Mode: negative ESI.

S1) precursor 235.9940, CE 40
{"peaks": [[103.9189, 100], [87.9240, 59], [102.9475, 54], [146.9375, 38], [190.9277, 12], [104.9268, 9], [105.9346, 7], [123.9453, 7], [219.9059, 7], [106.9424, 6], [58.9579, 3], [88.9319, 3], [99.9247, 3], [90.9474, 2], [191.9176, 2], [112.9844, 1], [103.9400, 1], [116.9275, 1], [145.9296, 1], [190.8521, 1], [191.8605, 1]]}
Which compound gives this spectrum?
Likely inorganic or metal-containing ion. The spectrum may be mixed. Retention time: 105 s.

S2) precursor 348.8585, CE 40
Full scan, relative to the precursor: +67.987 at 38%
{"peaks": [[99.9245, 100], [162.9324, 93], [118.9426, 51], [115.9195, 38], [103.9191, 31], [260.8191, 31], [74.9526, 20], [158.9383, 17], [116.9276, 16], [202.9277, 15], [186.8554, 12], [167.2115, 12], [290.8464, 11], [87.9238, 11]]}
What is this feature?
Likely inorganic or metal-containing ion. Retention time: 104 s.

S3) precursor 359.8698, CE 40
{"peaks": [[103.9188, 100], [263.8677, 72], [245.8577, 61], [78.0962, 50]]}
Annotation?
Likely inorganic or metal-containing ion. Retention time: 106 s.

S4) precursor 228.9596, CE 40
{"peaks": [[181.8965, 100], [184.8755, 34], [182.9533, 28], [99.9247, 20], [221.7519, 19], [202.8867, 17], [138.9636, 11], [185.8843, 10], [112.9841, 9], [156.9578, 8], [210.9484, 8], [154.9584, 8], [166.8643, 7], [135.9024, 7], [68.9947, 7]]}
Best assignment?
Likely inorganic or metal-containing ion. The spectrum may be mixed. Retention time: 106 s.

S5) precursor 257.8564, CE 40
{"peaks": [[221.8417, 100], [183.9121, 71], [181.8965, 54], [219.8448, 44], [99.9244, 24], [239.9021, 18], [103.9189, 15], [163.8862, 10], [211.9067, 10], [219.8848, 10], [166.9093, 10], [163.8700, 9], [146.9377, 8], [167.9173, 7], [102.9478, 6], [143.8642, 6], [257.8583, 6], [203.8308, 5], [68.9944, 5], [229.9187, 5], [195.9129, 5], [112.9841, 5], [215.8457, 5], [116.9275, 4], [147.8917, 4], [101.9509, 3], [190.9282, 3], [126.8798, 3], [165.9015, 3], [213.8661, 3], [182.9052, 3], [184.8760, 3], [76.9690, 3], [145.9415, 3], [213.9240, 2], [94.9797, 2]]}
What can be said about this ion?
Likely inorganic or metal-containing ion. The spectrum may be mixed. Retention time: 104 s.

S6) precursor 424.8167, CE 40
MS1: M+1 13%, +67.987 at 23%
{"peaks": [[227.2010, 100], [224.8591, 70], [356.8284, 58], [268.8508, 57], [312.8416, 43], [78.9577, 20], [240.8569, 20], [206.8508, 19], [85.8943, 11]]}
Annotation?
Likely inorganic or metal-containing ion. Retention time: 106 s.

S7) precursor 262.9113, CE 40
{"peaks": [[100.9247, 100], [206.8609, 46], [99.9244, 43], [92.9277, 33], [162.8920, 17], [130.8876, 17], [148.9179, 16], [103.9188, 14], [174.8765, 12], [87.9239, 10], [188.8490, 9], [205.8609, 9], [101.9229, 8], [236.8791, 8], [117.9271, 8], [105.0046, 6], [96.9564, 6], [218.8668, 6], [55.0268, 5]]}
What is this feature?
Likely inorganic or metal-containing ion. The spectrum may be mixed. Retention time: 104 s.

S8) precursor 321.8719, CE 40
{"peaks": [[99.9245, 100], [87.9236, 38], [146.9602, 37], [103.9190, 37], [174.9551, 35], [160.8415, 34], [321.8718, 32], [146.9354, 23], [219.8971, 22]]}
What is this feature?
Likely inorganic or metal-containing ion. Retention time: 105 s.

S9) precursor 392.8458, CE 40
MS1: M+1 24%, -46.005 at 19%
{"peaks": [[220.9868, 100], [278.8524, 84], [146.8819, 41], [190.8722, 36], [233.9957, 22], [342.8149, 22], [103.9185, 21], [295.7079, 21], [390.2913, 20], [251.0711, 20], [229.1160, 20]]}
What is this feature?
Likely inorganic or metal-containing ion. This scan alone may not settle the call. Retention time: 105 s.

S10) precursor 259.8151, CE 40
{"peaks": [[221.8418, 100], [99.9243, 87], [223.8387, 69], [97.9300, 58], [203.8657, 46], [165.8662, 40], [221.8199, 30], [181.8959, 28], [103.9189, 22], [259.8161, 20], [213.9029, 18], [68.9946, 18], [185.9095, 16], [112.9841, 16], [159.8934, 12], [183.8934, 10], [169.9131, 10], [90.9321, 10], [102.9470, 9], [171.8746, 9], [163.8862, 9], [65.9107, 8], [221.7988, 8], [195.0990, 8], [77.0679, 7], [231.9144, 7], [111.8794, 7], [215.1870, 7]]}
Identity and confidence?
Likely inorganic or metal-containing ion. The spectrum may be mixed. Retention time: 105 s.

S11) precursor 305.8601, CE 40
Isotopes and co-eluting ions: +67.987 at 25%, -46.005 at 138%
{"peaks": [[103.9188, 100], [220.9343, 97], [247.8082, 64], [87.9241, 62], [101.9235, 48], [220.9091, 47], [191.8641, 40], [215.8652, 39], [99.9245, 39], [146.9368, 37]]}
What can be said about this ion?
Likely inorganic or metal-containing ion. Retention time: 104 s.

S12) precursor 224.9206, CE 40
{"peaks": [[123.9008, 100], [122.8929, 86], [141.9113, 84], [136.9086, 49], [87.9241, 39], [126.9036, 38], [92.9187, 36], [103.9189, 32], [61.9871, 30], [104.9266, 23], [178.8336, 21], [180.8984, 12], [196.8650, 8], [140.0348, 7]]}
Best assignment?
Likely inorganic or metal-containing ion. The spectrum may be mixed. Retention time: 105 s.

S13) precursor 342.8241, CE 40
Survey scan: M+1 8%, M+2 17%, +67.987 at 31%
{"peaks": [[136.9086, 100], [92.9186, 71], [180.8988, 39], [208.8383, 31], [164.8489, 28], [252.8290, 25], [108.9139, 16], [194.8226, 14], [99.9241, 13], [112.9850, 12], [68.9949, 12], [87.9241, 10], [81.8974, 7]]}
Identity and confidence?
Likely inorganic or metal-containing ion. Retention time: 105 s.

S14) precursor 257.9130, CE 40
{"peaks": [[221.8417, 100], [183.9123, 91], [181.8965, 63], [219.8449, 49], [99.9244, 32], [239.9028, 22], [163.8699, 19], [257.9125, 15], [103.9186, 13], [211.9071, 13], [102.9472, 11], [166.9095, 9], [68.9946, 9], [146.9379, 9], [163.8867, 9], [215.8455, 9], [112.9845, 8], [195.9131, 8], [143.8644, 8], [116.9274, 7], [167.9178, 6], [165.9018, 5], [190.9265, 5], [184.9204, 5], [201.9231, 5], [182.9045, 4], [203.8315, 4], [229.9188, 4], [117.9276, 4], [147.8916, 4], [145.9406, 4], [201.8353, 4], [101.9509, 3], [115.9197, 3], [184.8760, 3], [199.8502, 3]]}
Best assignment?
Likely inorganic or metal-containing ion. The spectrum may be mixed. Retention time: 104 s.

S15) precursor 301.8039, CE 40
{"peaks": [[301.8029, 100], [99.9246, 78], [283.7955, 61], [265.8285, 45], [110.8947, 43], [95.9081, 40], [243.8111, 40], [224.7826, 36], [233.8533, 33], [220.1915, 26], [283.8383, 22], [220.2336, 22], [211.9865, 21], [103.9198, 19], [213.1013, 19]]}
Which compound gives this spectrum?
Likely inorganic or metal-containing ion. The spectrum may be mixed. Retention time: 104 s.

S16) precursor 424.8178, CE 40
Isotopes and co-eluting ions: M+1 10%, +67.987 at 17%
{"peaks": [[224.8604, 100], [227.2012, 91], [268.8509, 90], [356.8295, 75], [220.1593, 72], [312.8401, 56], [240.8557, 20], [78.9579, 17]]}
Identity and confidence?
Likely inorganic or metal-containing ion. Retention time: 104 s.

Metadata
Source: Edwardsiella tarda
Mass spectrometer: Agilent 6470A
Material: Bacterial cells
Time: 5 h
Treatment: control (no arginine)
Medium: M9 minimal medium
Strain: ATCC 15947
Sample: sample source: Wild-type
Study: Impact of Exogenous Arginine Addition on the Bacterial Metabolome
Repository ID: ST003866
